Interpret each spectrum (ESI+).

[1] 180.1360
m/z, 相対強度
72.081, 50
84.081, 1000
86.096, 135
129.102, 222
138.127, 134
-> Small ions: 138.127 C9H16N+, 86.096 C5H12N+, 84.081 C5H10N+, 72.081 C4H10N+. Often a marker: 84.081 (lysine or pipecolate immonium); isomers are possible. Elutes at 48 s.

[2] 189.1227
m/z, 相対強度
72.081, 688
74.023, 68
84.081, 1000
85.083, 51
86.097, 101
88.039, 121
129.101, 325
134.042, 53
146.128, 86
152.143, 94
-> C8H17N2O3+; most likely C8H16N2O3 as [M+H]+. No structure assigned. Class: Carboxylic acids and derivatives. Confidence 0.77. Elutes at 20 s.
Candidates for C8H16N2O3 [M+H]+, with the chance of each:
  N-alpha-acetyllysine, CC(=O)NC(CCCCN)C(=O)O: 0.36
  none of these: 0.64
Peaks:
  88.039: C3H6NO2+
  84.081: C5H10N+
  74.023: C2H4NO2+
  72.081: C4H10N+

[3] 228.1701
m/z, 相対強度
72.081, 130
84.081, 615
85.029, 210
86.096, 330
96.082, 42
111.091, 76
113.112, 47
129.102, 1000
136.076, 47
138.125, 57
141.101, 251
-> Ion formula probably C11H22N3O2+. This spectrum alone may not be enough to confirm it. Confidence 0.82. Elutes at 47 s.
Peaks:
  141.101: C7H13N2O+ (C4H9NO lost)
  136.076: C8H10NO+ (C3H12N2O lost)
  111.091: C6H11N2+
  86.096: C5H12N+
  85.029: C4H5O2+
  84.081: C5H10N+
  72.081: C4H10N+

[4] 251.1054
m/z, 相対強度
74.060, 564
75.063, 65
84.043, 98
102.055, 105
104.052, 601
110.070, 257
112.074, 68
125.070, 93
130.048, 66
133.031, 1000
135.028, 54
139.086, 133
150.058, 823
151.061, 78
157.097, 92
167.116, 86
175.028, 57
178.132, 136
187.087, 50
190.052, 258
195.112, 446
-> Likely Thr-Met, CSCCC(NC(=O)C(N)C(C)O)C(=O)O or a close isomer (C9H18N2O4S, [M+H]+). Confidence 0.73. Elutes at 25 s.
Candidates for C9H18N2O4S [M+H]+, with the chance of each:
  Thr-Met, CSCCC(NC(=O)C(N)C(C)O)C(=O)O: 0.45
  none of these: 0.55
Peaks:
  190.052: C7H12NO3S+ (C2H7NO lost)
  157.097: C7H13N2O2+ (C2H6O2S lost)
  150.058: C5H12NO2S+
  139.086: C7H11N2O+
  133.031: C5H9O2S+
  125.070: C6H9N2O+
  104.052: C4H10NS+
  102.055: C4H8NO2+
  84.043: C4H6NO+
  74.060: C3H8NO+

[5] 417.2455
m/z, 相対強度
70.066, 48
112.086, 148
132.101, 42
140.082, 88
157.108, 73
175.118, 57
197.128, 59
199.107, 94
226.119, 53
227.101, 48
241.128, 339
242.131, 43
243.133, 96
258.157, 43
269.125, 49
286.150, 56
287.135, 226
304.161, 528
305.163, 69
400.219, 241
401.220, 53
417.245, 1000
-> [M+H]+ of C17H32N6O6; a weak lead is Arg-Glu-Ile, CCC(C)C(NC(=O)C(CCC(=O)O)NC(=O)C(N)CCCN=C(N)N)C(=O)O or something close to it. Confidence 0.51. Elutes at 30 s.
Candidates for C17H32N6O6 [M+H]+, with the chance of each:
  Arg-Glu-Ile, CCC(C)C(NC(=O)C(CCC(=O)O)NC(=O)C(N)CCCN=C(N)N)C(=O)O: 0.16
  Arg-Glu-Leu, CC(C)CC(NC(=O)C(CCC(=O)O)NC(=O)C(N)CCCN=C(N)N)C(=O)O: 0.10
  none of these: 0.74
Peaks:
  417.245: C17H33N6O6+ (precursor)
  400.219: C17H30N5O6+ (NH3 lost)
  304.161: C11H22N5O5+
  287.135: C11H19N4O5+
  286.150: C11H20N5O4+
  241.128: C10H17N4O3+
  227.101: C10H15N2O4+
  226.119: C10H16N3O3+
  199.107: C9H15N2O3+
  197.128: C10H17N2O2+
  175.118: C6H15N4O2+
  157.108: C6H13N4O+
  140.082: C6H10N3O+
  132.101: C6H14NO2+
  112.086: C5H10N3+
  70.066: C4H8N+

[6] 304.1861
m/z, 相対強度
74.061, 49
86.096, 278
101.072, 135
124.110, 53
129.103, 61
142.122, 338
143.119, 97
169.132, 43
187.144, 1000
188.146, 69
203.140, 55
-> [M+H]+ of C13H25N3O5; a weak lead is Thr-Ala-Ile, CCC(C)C(NC(=O)C(C)NC(=O)C(N)C(C)O)C(=O)O or something close to it. Confidence 0.50. Elutes at 37 s.
Peaks:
  203.140: C9H19N2O3+
  187.144: C9H19N2O2+
  169.132: C9H17N2O+
  142.122: C8H16NO+
  101.072: C4H9N2O+
  86.096: C5H12N+

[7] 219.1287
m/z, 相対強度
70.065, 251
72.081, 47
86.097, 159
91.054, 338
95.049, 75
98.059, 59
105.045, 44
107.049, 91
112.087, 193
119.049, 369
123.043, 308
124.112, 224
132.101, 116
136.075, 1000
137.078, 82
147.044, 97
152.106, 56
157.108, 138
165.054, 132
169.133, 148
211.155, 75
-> Small ions: 124.112 C8H14N+, 86.097 C5H12N+, 70.065 C4H8N+. Often a marker: 86.097 (leucine or isoleucine immonium), 70.065 (proline immonium); isomers are possible. Elutes at 35 s.

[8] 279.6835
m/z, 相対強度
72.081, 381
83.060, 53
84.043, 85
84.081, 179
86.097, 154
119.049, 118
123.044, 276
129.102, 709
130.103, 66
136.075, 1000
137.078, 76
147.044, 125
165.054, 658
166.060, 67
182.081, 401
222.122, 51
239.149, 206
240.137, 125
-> Small ions: 72.081 C4H10N+. Elutes at 38 s.

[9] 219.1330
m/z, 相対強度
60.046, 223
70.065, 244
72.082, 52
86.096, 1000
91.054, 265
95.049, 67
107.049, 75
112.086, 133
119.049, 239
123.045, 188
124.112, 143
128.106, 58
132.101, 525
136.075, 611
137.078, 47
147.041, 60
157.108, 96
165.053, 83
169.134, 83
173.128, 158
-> [M+H]+ of C9H18N2O4; a weak lead is Serylleucine, CC(C)CC(NC(=O)C(N)CO)C(=O)O or something close to it. Confidence 0.56. Elutes at 36 s.
Candidates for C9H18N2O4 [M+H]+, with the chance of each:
  Serylleucine, CC(C)CC(NC(=O)C(N)CO)C(=O)O: 0.46
  Ser-Ile, CCC(C)C(NC(=O)C(N)CO)C(=O)O: 0.05
  isoleucylserine, CCC(C)C(N)C(=O)NC(CO)C(=O)O: 0.03
  none of these: 0.46
Peaks:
  173.128: C8H17N2O2+ (CH2O2 lost)
  136.075: C8H10NO+ (CH9NO3 lost)
  132.101: C6H14NO2+ (C3H5NO2 lost)
  128.106: C7H14NO+ (C2H5NO3 lost)
  124.112: C8H14N+ (CH5NO4 lost)
  123.045: C7H7O2+ (C2H12N2O2 lost)
  119.049: C8H7O+
  107.049: C7H7O+
  95.049: C6H7O+
  91.054: C7H7+
  86.096: C5H12N+
  70.065: C4H8N+

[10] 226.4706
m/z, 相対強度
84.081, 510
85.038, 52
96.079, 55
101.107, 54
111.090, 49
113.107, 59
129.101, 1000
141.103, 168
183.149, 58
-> Unknown. Elutes at 47 s.

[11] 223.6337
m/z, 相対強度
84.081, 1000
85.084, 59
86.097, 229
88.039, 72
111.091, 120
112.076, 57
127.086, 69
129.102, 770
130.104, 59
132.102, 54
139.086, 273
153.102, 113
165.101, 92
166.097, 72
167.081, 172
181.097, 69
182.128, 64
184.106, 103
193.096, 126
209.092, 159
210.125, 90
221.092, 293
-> Unknown. Elutes at 33 s.

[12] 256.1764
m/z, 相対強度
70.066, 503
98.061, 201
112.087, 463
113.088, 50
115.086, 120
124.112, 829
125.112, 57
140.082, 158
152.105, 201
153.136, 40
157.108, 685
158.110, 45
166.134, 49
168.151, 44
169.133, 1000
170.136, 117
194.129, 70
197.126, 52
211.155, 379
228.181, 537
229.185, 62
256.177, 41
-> Ion formula probably C11H22N5O2+. Confidence 0.66. Elutes at 33 s.
Peaks:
  256.177: C11H22N5O2+ (precursor)
  228.181: C10H22N5O+ (CO lost)
  211.155: C10H19N4O+ (CH3NO lost)
  194.129: C10H16N3O+ (CH6N2O lost)
  169.133: C9H17N2O+ (C2H5N3O lost)
  166.134: C9H16N3+ (C2H6N2O2 lost)
  157.108: C6H13N4O+ (C5H9NO lost)
  152.105: C7H12N4+•
  140.082: C6H10N3O+
  124.112: C8H14N+
  115.086: C5H11N2O+
  112.087: C5H10N3+
  98.061: C5H8NO+
  70.066: C4H8N+

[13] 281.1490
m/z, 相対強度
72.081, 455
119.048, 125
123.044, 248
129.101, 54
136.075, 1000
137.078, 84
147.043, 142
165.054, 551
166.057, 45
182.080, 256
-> C14H21N2O4+; most likely C14H20N2O4 as [M+H]+. No structure assigned. Confidence 0.99. Elutes at 39 s.
Candidates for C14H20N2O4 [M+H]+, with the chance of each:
  Val-Tyr, CC(C)C(N)C(=O)NC(Cc1ccc(O)cc1)C(=O)O: 0.30
  CCCC(N)C(=O)NC(Cc1ccc(O)cc1)C(=O)O: 0.04
  none of these: 0.66
Peaks:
  182.080: C9H12NO3+ (C5H9NO lost)
  165.054: C9H9O3+
  147.043: C9H7O2+
  136.075: C8H10NO+
  123.044: C7H7O2+
  119.048: C8H7O+
  72.081: C4H10N+

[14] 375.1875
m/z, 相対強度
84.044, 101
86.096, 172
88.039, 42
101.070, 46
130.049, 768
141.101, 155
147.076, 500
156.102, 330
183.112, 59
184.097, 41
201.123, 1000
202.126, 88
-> [M+H]+ of C15H26N4O7; a weak lead is Asp-Ile-Gln, CCC(C)C(NC(=O)C(N)CC(=O)O)C(=O)NC(CCC(N)=O)C(=O)O or something close to it. Confidence 0.51. Elutes at 26 s.
Candidates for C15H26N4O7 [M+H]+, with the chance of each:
  Asp-Ile-Gln, CCC(C)C(NC(=O)C(N)CC(=O)O)C(=O)NC(CCC(N)=O)C(=O)O: 0.37
  none of these: 0.63
Peaks:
  201.123: C9H17N2O3+
  184.097: C9H14NO3+
  183.112: C9H15N2O2+
  156.102: C8H14NO2+
  147.076: C5H11N2O3+
  141.101: C7H13N2O+
  130.049: C5H8NO3+
  101.070: C4H9N2O+
  88.039: C3H6NO2+
  86.096: C5H12N+
  84.044: C4H6NO+

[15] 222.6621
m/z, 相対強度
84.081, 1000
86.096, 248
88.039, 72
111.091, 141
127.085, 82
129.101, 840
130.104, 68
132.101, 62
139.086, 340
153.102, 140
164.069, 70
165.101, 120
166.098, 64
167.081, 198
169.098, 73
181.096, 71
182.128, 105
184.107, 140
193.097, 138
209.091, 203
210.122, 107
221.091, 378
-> Unassigned. Elutes at 31 s.

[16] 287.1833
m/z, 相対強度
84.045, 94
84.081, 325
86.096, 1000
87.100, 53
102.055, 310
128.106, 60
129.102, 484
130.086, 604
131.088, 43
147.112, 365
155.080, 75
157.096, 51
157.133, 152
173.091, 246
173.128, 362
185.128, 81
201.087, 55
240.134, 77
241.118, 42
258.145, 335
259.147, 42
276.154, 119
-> Small ions: 86.096 C5H12N+, 84.081 C5H10N+, 84.045 C4H6NO+. Often a marker: 86.096 (leucine or isoleucine immonium), 84.081 (lysine or pipecolate immonium); isomers are possible. Elutes at 39 s.

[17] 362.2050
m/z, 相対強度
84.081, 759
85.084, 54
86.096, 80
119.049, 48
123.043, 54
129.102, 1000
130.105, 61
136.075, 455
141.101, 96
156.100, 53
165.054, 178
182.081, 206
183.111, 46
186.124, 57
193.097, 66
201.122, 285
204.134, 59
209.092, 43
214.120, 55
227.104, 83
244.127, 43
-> Small ions: 86.096 C5H12N+, 84.081 C5H10N+. Often a marker: 84.081 (lysine or pipecolate immonium); isomers are possible. Elutes at 40 s.

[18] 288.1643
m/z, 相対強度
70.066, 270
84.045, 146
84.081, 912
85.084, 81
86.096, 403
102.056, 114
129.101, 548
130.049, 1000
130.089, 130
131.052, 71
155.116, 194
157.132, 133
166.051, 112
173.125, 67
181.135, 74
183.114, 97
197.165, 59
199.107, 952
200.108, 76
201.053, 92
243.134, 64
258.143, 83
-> Small ions: 86.096 C5H12N+, 84.081 C5H10N+, 70.066 C4H8N+. Often a marker: 86.096 (leucine or isoleucine immonium), 84.081 (lysine or pipecolate immonium), 70.066 (proline immonium); isomers are possible. Elutes at 46 s.

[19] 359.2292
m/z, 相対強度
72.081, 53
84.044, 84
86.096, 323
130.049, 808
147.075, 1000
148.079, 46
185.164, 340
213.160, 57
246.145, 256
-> C16H31N4O5+; most likely C16H30N4O5 as [M+H]+. No structure assigned. Confidence 0.96. Elutes at 29 s.
Candidates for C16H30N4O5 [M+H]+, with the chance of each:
  Val-Leu-Gln, CC(C)CC(NC(=O)C(N)C(C)C)C(=O)NC(CCC(N)=O)C(=O)O: 0.21
  Val-Ile-Gln, CCC(C)C(NC(=O)C(N)C(C)C)C(=O)NC(CCC(N)=O)C(=O)O: 0.12
  none of these: 0.67
Peaks:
  246.145: C10H20N3O4+
  213.160: C11H21N2O2+
  185.164: C10H21N2O+
  147.075: C5H11N2O3+
  130.049: C5H8NO3+
  86.096: C5H12N+
  84.044: C4H6NO+
  72.081: C4H10N+

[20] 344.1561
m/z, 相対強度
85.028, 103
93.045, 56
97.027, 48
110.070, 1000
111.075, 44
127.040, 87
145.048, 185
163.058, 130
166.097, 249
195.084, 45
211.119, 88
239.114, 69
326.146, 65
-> Tentative formulas, best first: C13H22N5O6+ (83% of fragment height). Small ions: 110.070 C5H8N3+, 85.028 C4H5O2+. Often a marker: 110.070 (histidine immonium); isomers are possible. Elutes at 14 s.

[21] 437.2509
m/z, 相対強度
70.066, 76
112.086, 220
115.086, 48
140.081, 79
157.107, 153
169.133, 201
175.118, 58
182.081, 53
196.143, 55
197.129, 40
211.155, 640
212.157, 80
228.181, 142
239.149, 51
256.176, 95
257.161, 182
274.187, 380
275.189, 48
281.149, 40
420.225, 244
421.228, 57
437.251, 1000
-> Tentative formulas, best first: C20H33N6O5+ (92% of fragment height). Losses from the precursor: NH3 to 420.225. Small ions: 157.107 C6H13N4O+, 140.081 C6H10N3O+, 115.086 C5H11N2O+. Elutes at 34 s.

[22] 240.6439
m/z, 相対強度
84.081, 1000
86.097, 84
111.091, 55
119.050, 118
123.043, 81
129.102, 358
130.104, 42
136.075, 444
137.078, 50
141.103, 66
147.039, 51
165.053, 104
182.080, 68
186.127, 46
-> No confident match or formula. Elutes at 52 s.

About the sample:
Organism: Homo sapiens
Instrument: maXis
Study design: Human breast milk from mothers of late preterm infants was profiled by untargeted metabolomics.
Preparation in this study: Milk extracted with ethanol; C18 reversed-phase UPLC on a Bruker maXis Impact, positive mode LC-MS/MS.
Method: C18 RP-UPLC, positive mode, Bruker maXis Impact
Extract: ethanol
Material: breast milk
Clinical group: healthy
Tags: SEED, untargeted metabolomics, human breast milk
Accession: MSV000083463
